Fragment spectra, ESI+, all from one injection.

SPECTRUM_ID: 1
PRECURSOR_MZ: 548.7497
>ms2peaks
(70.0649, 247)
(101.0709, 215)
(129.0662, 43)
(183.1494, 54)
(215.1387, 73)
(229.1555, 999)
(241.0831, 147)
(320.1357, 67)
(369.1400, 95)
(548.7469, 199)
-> Fragments with one fitting formula: 101.0709 C4H9N2O+, 70.0649 C4H8N+. Commonly read as 70.0649 (proline immonium), though other structures fit. Elutes at 4.0 min.

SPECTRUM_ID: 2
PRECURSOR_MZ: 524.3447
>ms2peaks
(70.0645, 395) <C4H8N+>
(86.0961, 139) <C5H12N+>
(116.0705, 276) <C5H10NO2+>
(120.0807, 42) <C8H10N+>
(169.1338, 999) <C9H17N2O+>
(185.1653, 159) <C10H21N2O+>
(197.1283, 415) <C10H17N2O2+>
(211.1443, 37)
(213.1602, 97) <C11H21N2O2+>
(215.1398, 63) <C10H19N2O3+>
(245.1284, 33)
(281.0458, 39)
(312.1917, 535) <C15H26N3O4+>
(409.2805, 195) <C21H37N4O4+ loss of C5H9NO2>
(524.3436, 361) <C26H46N5O6+ precursor>
-> [M+H]+ of C26H45N5O6; a weak lead is CC(C)CC(NC(=O)C(N)C(C)C)C(=O)N1CCCC1C(=O)NC(C(=O)N1CCCC1C(=O)O)C(C)C or something close to it. Elutes at 5.9 min.
Ranked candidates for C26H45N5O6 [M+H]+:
  CC(C)CC(NC(=O)C(N)C(C)C)C(=O)N1CCCC1C(=O)NC(C(=O)N1CCCC1C(=O)O)C(C)C (0.60)
  CCC(C)C(NC(=O)C(N)C(C)C)C(=O)N1CCCC1C(=O)NC(C(=O)N1CCCC1C(=O)O)C(C)C (in silico) (0.03)
  other (0.37)

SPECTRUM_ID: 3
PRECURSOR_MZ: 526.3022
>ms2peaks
(70.0646, 245) <C4H8N+>
(86.0960, 100) <C5H12N+>
(110.0968, 16)
(130.0653, 67) <C9H8N+>
(144.0808, 222) <C10H10N+>
(153.1023, 28)
(155.0823, 16)
(158.0840, 305) <C10H10N2+•>
(168.0811, 41) <C12H10N+>
(169.1338, 27)
(171.0917, 752) <C11H11N2+>
(181.0973, 279) <C9H13N2O2+>
(184.0996, 44)
(199.0868, 77) <C12H11N2O+>
(210.1275, 47) <C15H16N+>
(215.1393, 429) <C10H19N2O3+>
(227.1547, 649) <C15H19N2+>
(239.1546, 43) <C16H19N2+>
(268.1451, 131) <C16H18N3O+>
(284.1764, 98) <C17H22N3O+>
(296.1412, 38)
(312.1710, 263) <C18H22N3O2+>
(395.2289, 192) <C19H31N4O5+ loss of C9H9N>
(413.2195, 74)
(526.3019, 999) <C28H40N5O5+ precursor>
-> Best ion formula, uncertain: C28H40N5O5+. Elutes at 6.5 min.
Ranked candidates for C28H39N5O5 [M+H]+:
  CC(C)CC1NC(C(=O)NCC(=O)N2CCCC2C(=O)NC(C(=O)O)C(C)C)Cc2c[nH]c3cccc1c23 (in silico) (0.11)
  other (0.89)

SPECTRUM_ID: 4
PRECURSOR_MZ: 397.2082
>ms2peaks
(70.0645, 999) <C4H8N+>
(84.0441, 75) <C4H6NO+>
(113.0710, 34)
(127.0868, 65) <C6H11N2O+>
(141.0661, 77) <C6H9N2O2+>
(169.0613, 58) <C7H9N2O3+>
(183.1496, 185) <C10H19N2O+>
(213.1231, 23)
(229.1549, 572) <C11H21N2O3+ loss of C7H8N2O3>
(266.1137, 322) <C12H16N3O4+ loss of C6H13NO2>
(351.2025, 665) <C17H27N4O4+ loss of CH2O2>
(379.1972, 95) <C18H27N4O5+ loss of H2O>
(397.2075, 181) <C18H29N4O6+ precursor>
-> Ion C18H29N4O6+, likely [M+H]+ of C18H28N4O6; structure open. Elutes at 4.0 min.
Ranked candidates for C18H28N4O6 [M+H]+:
  CCC(C)C(NC(=O)C1CCCN1C(=O)CNC(=O)C1CCC(=O)N1)C(=O)O (in silico) (0.11)
  CC(C)CC(NC(=O)C1CCCN1C(=O)CNC(=O)C1CCC(=O)N1)C(=O)O (in silico) (0.03)
  other (0.86)

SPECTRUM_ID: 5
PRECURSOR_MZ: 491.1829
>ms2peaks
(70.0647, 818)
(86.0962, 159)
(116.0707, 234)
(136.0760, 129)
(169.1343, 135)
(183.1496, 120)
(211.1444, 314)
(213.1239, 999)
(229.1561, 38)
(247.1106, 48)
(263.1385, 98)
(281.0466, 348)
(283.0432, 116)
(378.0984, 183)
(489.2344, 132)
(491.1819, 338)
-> Fragments with one fitting formula: 136.0760 C8H10NO+, 116.0707 C5H10NO2+, 86.0962 C5H12N+, 70.0647 C4H8N+. Commonly read as 86.0962 (leucine or isoleucine immonium), 70.0647 (proline immonium), though other structures fit. Elutes at 5.3 min.

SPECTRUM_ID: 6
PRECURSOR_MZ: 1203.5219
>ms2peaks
(116.0705, 126) <C5H10NO2+>
(217.1335, 253) <C13H17N2O+>
(245.1284, 246)
(263.1385, 21)
(340.1319, 366)
(360.1915, 591)
(459.2055, 245)
(487.2001, 233)
(602.2625, 999)
(603.2654, 335)
(1203.5184, 20) <C58H79N10O14S2+ precursor>
-> The ion is C58H79N10O14S2+. Elutes at 6.3 min.

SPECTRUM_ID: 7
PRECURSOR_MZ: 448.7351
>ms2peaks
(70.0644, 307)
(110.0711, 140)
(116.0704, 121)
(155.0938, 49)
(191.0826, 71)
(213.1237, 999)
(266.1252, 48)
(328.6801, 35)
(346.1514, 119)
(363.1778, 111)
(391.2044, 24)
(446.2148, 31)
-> Fragments with one fitting formula: 116.0704 C5H10NO2+, 110.0711 C5H8N3+. Elutes at 4.1 min.

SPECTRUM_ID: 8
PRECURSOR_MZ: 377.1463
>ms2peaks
(70.0646, 47) <C4H8N+>
(86.0963, 17)
(116.0706, 191) <C5H10NO2+>
(136.0757, 194) <C8H10NO+>
(172.0870, 173) <C10H10N3+>
(198.0663, 95) <C11H8N3O+ loss of C6H13NO5>
(216.0827, 148)
(243.0880, 607) <C12H11N4O2+ (piece *n1c2nc(=O)[nH]c(=O)c-2nc2cc(C)c(C)cc21)>
(377.1455, 999) <C17H21N4O6+ precursor>
-> [M+H]+ of C17H20N4O6, probably Riboflavin, Cc1cc2nc3c(=O)[nH]c(=O)nc-3n(CC(O)C(O)C(O)CO)c2cc1C. Elutes at 4.1 min.
Ranked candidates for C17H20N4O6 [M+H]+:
  Riboflavin, Cc1cc2nc3c(=O)[nH]c(=O)nc-3n(CC(O)C(O)C(O)CO)c2cc1C (0.70)
  Cc1cc2nc3[nH]c(=O)n(CC(O)C(O)C(O)CO)c(=O)c3nc2cc1C (0.10)
  Cc1cccc2c1nc1c(=O)n(C)c(=O)nc-1n2CC(O)C(O)C(O)CO (0.05)
  Cc1cc2nc(-c3nnco3)c(=O)n(CC(O)C(O)C(O)CO)c2cc1C (0.04)
  other (0.11)

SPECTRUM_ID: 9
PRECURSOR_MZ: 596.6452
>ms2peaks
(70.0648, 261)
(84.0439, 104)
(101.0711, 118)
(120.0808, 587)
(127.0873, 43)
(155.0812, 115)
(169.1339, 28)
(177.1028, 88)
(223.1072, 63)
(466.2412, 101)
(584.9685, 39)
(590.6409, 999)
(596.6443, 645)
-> Fragments with one fitting formula: 155.0812 C7H11N2O2+, 120.0808 C8H10N+, 101.0711 C4H9N2O+, 84.0439 C4H6NO+, 70.0648 C4H8N+. Commonly read as 120.0808 (phenylalanine immonium), 70.0648 (proline immonium), though other structures fit. Elutes at 6.2 min.

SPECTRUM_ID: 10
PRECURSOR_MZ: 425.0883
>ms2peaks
(86.0601, 241) <C4H8NO+>
(114.0548, 344) <C5H8NO2+>
(155.0348, 51) <C7H7O4+>
(276.0196, 71) <C11H12Cl2NO3+ loss of C5H11NO4>
(294.0316, 222) <C14H12Cl2N2O+•>
(312.0409, 999) <C11H16Cl2NO5+ loss of C5H7NO2>
(314.0381, 329)
(407.0788, 151)
(425.0880, 285) <C16H23Cl2N2O7+ precursor>
-> Tentatively CC(=O)NC(C)C(=O)NC1C2C(=C(O)CC(O)C2O)C(=O)OC1(C)C(Cl)Cl (C16H22Cl2N2O7, [M+H]+). Elutes at 4.5 min.
Ranked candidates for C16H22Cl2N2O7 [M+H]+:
  CC(=O)NC(C)C(=O)NC1C2C(=C(O)CC(O)C2O)C(=O)OC1(C)C(Cl)Cl (0.56)
  other (0.44)

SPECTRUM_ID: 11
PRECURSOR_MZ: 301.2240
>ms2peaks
(70.0646, 198) <C4H8N+>
(72.0804, 37) <C4H10N+>
(97.0766, 20) <C5H9N2+>
(112.0869, 99) <C5H10N3+ loss of C9H19NO3>
(116.0704, 261) <C5H10NO2+ loss of C9H19N3O>
(130.0654, 91) <C9H8N+ loss of C5H21N3O3>
(158.0925, 186) <C6H12N3O2+ loss of C8H17NO>
(175.1198, 138) <C6H15N4O2+ loss of C8H14O>
(242.1747, 61) <C13H24NO3+ loss of CH5N3>
(301.2235, 999) <C14H29N4O3+ precursor>
-> [M+H]+ of C14H28N4O3; a weak lead is 5-(diaminomethylideneamino)-2-(octanoylamino)pentanoic acid, CCCCCCCC(=O)NC(CCCNC(=N)N)C(=O)O or something close to it. The candidate was generated in silico. Class: Carboxylic acids and derivatives. Elutes at 5.5 min.
Ranked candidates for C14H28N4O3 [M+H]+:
  5-(diaminomethylideneamino)-2-(octanoylamino)pentanoic acid, CCCCCCCC(=O)NC(CCCNC(=N)N)C(=O)O (in silico) (0.60)
  other (0.40)

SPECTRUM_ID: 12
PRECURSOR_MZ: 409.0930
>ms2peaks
(70.0645, 23)
(86.0598, 133) <C4H8NO+>
(104.0260, 103) <C4H7ClN+>
(110.0236, 89) <C5H4NO2+>
(114.0547, 175) <C5H8NO2+>
(139.0392, 83) <C7H7O3+>
(152.0709, 155) <C8H10NO2+>
(157.0496, 38)
(206.0804, 38)
(242.0568, 23)
(260.0228, 41)
(278.0347, 137) <C11H14Cl2NO3+ loss of C5H9NO3>
(296.0453, 999) <C11H16Cl2NO4+ loss of C5H7NO2>
(298.0421, 313)
(391.0820, 98) <C16H21Cl2N2O5+ loss of H2O>
(409.0929, 162) <C16H23Cl2N2O6+ precursor>
-> Ion C16H23Cl2N2O6+, likely [M+H]+ of C16H22Cl2N2O6; structure open. Elutes at 5.2 min.
Ranked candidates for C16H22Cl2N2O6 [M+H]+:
  CC(=O)NC(C)C(=O)NC1C2CC(O)CC(O)=C2C(=O)OC1(C)C(Cl)Cl (in silico) (0.18)
  other (0.82)

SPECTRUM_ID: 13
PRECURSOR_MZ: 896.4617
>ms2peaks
(70.0641, 18)
(110.0709, 28) <C5H8N3+>
(155.0925, 17)
(183.1490, 20)
(197.1283, 30) <C10H17N2O2+>
(213.1234, 293) <C10H17N2O3+>
(229.1546, 15)
(266.1247, 103) <C11H16N5O3+>
(302.1615, 16)
(318.1560, 24)
(326.2064, 65)
(339.2028, 38) <C16H27N4O4+>
(346.1510, 229) <C16H20N5O4+>
(360.1913, 66) <C19H26N3O4+>
(363.1772, 200) <C16H23N6O4+>
(439.2913, 90)
(446.2142, 169)
(459.2591, 76)
(474.2087, 683)
(476.2607, 46)
(543.2681, 25)
(571.2616, 107)
(656.3508, 106)
(684.3455, 205) <C32H46N9O8+>
(896.4591, 999) <C42H62N11O11+ precursor>
-> Best ion formula, uncertain: C42H62N11O11+. Elutes at 4.1 min.

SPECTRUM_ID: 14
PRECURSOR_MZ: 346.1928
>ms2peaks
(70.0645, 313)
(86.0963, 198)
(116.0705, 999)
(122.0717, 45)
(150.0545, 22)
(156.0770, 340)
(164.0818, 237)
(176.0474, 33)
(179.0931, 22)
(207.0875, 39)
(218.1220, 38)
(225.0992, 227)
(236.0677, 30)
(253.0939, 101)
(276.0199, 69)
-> Fragments with one fitting formula: 156.0770 C6H10N3O2+, 116.0705 C5H10NO2+, 86.0963 C5H12N+. Commonly read as 86.0963 (leucine or isoleucine immonium), though other structures fit. Elutes at 5.2 min.

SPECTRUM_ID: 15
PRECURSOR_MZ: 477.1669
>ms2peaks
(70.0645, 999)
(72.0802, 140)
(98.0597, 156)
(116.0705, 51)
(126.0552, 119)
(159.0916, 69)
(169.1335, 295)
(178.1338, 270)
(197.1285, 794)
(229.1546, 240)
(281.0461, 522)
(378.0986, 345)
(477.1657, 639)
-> Fragments with one fitting formula: 169.1335 C9H17N2O+, 159.0916 C10H11N2+, 126.0552 C6H8NO2+, 116.0705 C5H10NO2+, 98.0597 C5H8NO+. Elutes at 4.2 min.

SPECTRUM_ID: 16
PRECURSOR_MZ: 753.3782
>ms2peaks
(70.0646, 418) <C4H8N+>
(86.0963, 101) <C5H12N+>
(115.0864, 408) <C5H11N2O+>
(118.0866, 75) <C5H12NO2+>
(183.1494, 22)
(198.1244, 193) <C9H16N3O2+>
(209.0924, 21)
(212.1028, 76) <C9H14N3O3+>
(226.1189, 999) <C10H16N3O3+>
(229.1552, 154) <C11H21N2O3+>
(241.0829, 40) <C11H9N6O+>
(258.1091, 79)
(310.1413, 40)
(327.1663, 46) <C14H23N4O5+>
(338.1351, 72)
(340.1519, 23)
(355.1610, 380) <C15H23N4O6+>
(357.1768, 96) <C15H25N4O6+>
(375.1873, 46) <C15H27N4O7+>
(379.1974, 50) <C18H27N4O5+>
(396.2248, 58) <C18H30N5O5+>
(440.2509, 35)
(455.2144, 129)
(472.2401, 448)
(507.2563, 105)
(636.2978, 235) <C28H42N7O10+ loss of C5H11NO2>
(735.3692, 77) <C33H51N8O11+ loss of H2O>
(753.3757, 804) <C33H53N8O12+ precursor>
-> Ion C33H53N8O12+, likely [M+H]+ of C33H52N8O12; structure open. Elutes at 5.1 min.

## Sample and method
Species: Burkholderia thailandensis
Acquired on: impact II
Preparation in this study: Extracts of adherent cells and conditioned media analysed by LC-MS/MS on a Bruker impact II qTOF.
Sample metadata: strain: E264; material: bacterial culture extract
Title: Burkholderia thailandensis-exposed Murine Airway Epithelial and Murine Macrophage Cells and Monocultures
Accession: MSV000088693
